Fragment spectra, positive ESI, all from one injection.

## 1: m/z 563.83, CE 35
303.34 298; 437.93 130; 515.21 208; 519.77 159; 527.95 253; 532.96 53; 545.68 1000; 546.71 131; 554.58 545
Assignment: Likely inorganic or metal-containing ion. Eluted at 13.0 min.

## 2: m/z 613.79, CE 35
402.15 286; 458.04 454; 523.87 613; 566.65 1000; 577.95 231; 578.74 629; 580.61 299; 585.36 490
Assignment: Likely inorganic or metal-containing ion. Eluted at 13.0 min.

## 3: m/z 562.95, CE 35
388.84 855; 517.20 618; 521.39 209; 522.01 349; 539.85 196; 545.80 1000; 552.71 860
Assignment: Likely inorganic or metal-containing ion. Eluted at 13.3 min.

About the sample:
Instrument: LTQ-FT (Thermo Fisher Scientific)
Sample metadata: a blank or control run
Dataset: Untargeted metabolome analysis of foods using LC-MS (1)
